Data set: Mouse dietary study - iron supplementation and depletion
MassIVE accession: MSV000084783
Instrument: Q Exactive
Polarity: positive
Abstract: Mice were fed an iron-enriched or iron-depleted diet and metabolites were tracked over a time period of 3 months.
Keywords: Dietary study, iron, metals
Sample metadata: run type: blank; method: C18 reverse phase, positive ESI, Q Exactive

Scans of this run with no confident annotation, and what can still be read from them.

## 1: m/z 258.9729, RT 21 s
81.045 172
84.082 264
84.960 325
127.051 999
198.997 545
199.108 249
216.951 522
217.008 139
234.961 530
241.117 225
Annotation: No confident formula. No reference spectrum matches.

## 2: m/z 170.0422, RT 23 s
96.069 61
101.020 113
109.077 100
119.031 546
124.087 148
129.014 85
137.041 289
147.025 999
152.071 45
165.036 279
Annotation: No confident formula. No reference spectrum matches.

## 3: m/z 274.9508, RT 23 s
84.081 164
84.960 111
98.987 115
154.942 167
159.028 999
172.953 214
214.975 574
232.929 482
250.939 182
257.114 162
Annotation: No confident formula. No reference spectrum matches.

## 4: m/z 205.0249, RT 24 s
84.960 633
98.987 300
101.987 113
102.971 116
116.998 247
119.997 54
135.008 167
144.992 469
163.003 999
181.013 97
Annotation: Reads as calcium adduct ion (CaC3H9N4O4+). Confidence 0.82.

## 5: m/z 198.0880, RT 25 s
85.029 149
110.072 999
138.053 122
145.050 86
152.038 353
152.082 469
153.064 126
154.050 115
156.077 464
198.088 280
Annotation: Precursor loses C2H2O to 156.077, CH2O2 to 152.082. Tentatively N-Acetylhistidine, CC(=O)NC(Cc1cnc[nH]1)C(=O)O (C8H11N3O3, [M+H]+). Class: Carboxylic acids and derivatives. Confidence 0.62.
Chance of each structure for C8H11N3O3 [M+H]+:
- N-Acetylhistidine, CC(=O)NC(Cc1cnc[nH]1)C(=O)O: 62%
- something else: 38%

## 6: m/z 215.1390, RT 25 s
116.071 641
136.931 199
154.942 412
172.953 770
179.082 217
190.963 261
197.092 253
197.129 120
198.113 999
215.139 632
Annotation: Precursor loses NH3 to 198.113, H2O to 197.129. Assigned ions: 198.113 C10H16NO3+, 116.071 C5H10NO2+. Likely formula C10H18N2O3 ([M+H]+, ion C10H19N2O3+).

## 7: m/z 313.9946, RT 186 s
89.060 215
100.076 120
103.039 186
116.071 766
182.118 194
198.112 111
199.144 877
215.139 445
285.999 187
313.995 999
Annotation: By mass alone: 103.039 C4H7O3+, 100.076 C5H10NO+, 89.060 C4H9O2+. Possible markers: 89.060 (polyethylene glycol unit). No confident formula. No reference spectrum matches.

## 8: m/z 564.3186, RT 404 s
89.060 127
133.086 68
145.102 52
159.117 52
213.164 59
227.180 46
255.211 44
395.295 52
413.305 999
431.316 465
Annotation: Tentative composition C27H50NO9S+. This spectrum alone may not be enough to confirm it.

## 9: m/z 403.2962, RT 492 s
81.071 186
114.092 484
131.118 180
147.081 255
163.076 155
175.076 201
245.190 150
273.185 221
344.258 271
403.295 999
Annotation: Tentative composition C24H39N2O3+. Another ion of the same compound would help confirm this. Confidence 0.86.

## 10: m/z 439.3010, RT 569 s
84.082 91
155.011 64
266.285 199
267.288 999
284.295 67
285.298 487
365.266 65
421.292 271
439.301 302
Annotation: Precursor loses H2O to 421.292. Ion formula C21H45NO6P+; adduct and structure open. The selected precursor is its M+1 isotope peak.

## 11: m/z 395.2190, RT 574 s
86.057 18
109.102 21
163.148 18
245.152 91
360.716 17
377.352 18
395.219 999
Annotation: By mass alone: 163.148 C12H19+, 109.102 C8H13+. No confident formula. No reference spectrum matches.

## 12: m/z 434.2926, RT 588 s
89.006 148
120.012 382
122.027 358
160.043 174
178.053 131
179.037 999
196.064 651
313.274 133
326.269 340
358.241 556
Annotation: Assigned ions: 358.241 C19H36NO3S+, 196.064 C6H14NO4S+, 179.037 C6H11O4S+, 120.012 C3H6NO2S+. Tentatively CCCCCCCCCCCCCCCC(=O)NC(CSCC(O)CO)C(=O)O or a related isomer (C22H43NO5S, [M+H]+). Class: Carboxylic acids and derivatives. Confidence 0.50.
Chance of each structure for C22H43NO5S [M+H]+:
- CCCCCCCCCCCCCCCC(=O)NC(CSCC(O)CO)C(=O)O: 50%
- CCCCCCCCCCCCCCCC(=O)NC(CSC(CO)CO)C(=O)O: 9%
- something else: 41%

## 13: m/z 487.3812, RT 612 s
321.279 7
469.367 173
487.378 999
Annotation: Tentative composition C31H51O4+.

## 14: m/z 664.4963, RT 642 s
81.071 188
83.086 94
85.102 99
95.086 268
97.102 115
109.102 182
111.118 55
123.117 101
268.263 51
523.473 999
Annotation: By mass alone: 123.117 C9H15+, 111.118 C8H15+, 109.102 C8H13+, 97.102 C7H13+, 95.086 C7H11+, 81.071 C6H9+. Formula candidates: C42H66NO5+ 0.12. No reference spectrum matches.

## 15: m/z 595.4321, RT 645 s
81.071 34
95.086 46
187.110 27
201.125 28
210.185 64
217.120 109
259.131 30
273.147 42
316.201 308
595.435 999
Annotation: By mass alone: 95.086 C7H11+, 81.071 C6H9+. No confident formula. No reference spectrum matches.
